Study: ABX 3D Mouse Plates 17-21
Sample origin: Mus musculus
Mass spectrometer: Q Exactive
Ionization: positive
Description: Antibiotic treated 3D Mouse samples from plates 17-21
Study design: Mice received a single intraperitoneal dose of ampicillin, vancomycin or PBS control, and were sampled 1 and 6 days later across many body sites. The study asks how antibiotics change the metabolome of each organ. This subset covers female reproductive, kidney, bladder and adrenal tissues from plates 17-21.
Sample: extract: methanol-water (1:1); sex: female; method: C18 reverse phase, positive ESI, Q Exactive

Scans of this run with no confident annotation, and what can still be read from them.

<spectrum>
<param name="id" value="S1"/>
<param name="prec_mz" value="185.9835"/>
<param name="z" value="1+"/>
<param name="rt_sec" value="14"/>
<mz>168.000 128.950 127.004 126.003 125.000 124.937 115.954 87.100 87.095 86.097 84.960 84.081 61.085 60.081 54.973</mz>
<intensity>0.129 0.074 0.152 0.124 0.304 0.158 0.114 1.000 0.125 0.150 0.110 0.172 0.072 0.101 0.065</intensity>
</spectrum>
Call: Likely inorganic or metal-containing ion. A better scan would help confirm this.

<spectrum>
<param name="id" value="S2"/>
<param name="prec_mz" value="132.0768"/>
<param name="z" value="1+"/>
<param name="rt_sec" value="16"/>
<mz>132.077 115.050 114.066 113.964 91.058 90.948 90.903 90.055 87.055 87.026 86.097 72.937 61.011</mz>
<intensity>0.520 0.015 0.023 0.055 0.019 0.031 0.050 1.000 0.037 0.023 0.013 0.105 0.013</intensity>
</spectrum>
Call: Likely Creatine, CN(CC(=O)O)C(=N)N (C4H9N3O2, [M+H]+). Class: Carboxylic acids and derivatives. A better scan would help confirm this.
Candidates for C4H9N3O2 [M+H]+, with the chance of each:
  Creatine, CN(CC(=O)O)C(=N)N (81%)
  something else (19%)
Annotated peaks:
  132.077: precursor
  90.055: C3H8NO2+ (loss of CH2N2)

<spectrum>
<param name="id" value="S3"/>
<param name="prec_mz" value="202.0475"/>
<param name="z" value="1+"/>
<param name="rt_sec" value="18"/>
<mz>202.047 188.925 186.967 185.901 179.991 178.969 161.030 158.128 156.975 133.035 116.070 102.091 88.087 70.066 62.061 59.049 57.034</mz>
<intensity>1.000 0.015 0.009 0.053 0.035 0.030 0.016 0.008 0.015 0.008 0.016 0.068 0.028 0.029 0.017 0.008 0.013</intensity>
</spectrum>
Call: Ion formula probably C9H9NNaO3+. This ion alone may not settle the call.

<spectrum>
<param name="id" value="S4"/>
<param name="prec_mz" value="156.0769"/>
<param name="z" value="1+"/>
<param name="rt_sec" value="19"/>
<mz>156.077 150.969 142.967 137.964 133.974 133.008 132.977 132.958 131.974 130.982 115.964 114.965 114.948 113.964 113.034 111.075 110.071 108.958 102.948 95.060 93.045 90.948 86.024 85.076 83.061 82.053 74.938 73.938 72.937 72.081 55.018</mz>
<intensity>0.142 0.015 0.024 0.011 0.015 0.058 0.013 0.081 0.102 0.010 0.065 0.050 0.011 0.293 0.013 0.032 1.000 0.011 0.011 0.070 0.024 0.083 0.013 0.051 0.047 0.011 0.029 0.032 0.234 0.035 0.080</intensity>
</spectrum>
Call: Likely histidine, NC(Cc1c[nH]cn1)C(=O)O (C6H9N3O2, [M+H]+).
Candidates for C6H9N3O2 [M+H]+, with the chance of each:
  histidine, NC(Cc1c[nH]cn1)C(=O)O (89%)
  something else (11%)
Annotated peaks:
  156.077: precursor
  110.071: C5H8N3+ histidine immonium
  95.060: C5H7N2+ (loss of CH3NO2)
  85.076: C4H9N2+ (loss of C2HNO2)
  83.061: C4H7N2+ from *Cc1c[nH]cn1
  55.018: C3H3O+

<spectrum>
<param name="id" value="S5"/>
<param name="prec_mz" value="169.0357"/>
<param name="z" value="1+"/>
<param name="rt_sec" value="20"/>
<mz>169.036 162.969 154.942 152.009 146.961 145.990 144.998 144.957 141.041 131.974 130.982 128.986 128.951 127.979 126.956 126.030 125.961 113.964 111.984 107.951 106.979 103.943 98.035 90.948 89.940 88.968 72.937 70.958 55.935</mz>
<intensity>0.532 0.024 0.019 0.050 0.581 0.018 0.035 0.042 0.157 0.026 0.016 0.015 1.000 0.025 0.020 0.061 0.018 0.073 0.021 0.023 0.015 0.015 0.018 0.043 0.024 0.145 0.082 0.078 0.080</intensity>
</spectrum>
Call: The ion is C5H5N4O3+. A better scan would help confirm this. Much of the strong signal is not assigned to this ion.

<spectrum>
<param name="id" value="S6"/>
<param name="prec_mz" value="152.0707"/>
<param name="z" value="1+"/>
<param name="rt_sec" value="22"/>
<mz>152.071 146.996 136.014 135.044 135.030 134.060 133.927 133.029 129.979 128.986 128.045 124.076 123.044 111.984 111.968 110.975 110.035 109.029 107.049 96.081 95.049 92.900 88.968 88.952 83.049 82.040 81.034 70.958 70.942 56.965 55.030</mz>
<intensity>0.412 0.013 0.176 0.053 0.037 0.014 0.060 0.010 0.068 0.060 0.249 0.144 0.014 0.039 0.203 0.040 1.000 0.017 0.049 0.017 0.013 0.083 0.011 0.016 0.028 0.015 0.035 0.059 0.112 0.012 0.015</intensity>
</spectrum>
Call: The ion is C8H10NO2+. A better scan would help confirm this.

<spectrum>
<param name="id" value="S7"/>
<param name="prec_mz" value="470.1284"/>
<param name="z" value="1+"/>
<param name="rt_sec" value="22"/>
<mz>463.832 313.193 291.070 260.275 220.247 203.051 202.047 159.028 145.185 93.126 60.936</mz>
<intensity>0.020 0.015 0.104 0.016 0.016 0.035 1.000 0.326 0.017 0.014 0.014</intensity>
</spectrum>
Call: Ion formula probably C19H21N5NaO8+.
Annotated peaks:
  291.070: C10H12N4NaO5+
  202.047: C9H9NNaO3+
  159.028: C5H4N4NaO+

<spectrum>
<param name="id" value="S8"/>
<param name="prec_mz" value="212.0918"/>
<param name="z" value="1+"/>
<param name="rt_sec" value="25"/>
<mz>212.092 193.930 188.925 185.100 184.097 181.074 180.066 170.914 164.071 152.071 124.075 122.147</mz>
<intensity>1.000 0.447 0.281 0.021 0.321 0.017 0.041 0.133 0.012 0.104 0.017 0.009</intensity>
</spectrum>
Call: Ion formula probably C10H14NO4+. The call may need more than this one scan.

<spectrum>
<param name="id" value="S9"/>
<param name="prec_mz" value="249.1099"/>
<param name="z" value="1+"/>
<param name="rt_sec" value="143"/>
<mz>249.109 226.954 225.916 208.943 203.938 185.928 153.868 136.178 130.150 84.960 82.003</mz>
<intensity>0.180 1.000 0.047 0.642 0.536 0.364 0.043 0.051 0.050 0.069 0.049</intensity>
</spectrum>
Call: Likely inorganic or metal-containing ion.

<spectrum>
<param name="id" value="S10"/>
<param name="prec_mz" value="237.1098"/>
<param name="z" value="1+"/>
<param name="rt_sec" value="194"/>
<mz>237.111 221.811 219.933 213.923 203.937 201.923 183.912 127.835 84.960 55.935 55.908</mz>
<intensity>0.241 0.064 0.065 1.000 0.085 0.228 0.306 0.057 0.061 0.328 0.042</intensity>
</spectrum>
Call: Likely inorganic or metal-containing ion.

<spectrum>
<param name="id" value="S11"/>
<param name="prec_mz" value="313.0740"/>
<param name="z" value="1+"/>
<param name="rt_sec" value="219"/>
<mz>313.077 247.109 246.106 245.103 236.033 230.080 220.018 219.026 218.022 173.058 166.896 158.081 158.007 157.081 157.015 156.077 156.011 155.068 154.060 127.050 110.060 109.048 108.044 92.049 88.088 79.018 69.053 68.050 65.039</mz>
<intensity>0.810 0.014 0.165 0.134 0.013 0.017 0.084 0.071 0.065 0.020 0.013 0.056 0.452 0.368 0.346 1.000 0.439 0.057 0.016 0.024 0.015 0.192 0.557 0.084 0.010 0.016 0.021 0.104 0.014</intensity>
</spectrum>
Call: By mass alone: 156.077 C6H10N3O2+, 108.044 C6H6NO+, 92.049 C6H6N+, 68.050 C4H6N+.

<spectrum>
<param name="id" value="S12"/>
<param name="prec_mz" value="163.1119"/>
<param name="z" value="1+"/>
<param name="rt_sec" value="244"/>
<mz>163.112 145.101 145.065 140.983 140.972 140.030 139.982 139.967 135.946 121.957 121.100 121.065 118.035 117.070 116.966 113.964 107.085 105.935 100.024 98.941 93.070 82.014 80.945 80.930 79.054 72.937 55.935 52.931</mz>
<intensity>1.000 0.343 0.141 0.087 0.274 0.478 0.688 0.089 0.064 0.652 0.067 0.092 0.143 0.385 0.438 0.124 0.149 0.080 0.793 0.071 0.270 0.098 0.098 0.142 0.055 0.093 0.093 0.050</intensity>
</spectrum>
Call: The ion is C11H15O+. A better scan would help confirm this. Much of the strong signal is not assigned to this ion.

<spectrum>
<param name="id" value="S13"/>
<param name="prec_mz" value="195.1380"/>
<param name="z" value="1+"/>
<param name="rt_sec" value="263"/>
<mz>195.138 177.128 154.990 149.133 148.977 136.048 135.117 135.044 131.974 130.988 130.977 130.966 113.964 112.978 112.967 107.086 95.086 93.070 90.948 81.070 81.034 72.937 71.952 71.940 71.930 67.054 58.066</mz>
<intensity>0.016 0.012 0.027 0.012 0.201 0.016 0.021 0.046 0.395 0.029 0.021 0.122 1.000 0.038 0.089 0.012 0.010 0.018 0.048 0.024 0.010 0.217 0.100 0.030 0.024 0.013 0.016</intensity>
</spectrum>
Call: Likely formula C12H18O2 ([M+H]+, ion C12H19O2+). Much of the strong signal is not assigned to this ion.

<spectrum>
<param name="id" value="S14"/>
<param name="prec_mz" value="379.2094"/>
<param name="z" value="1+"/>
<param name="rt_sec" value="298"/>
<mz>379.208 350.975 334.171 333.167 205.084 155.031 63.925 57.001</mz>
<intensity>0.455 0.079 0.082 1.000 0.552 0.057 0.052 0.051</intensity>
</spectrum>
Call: Likely formula C19H32O6 ([M+Na]+, ion C19H32NaO6+).
Annotated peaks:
  379.208: precursor
  333.167: C17H26NaO5+ (loss of C2H6O)
  205.084: C10H14NaO3+
  155.031: C5H8NaO4+

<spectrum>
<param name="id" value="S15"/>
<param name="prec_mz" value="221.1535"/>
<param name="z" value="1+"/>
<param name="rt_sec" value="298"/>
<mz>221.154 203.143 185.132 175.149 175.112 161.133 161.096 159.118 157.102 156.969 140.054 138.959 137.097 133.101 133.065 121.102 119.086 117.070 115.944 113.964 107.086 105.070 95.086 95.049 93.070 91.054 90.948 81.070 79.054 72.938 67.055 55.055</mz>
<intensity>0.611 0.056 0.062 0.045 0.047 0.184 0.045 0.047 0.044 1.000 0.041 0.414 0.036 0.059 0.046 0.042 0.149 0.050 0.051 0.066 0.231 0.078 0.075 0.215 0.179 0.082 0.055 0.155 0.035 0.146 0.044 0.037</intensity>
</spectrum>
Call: Likely formula C14H20O2 ([M+H]+, ion C14H21O2+).
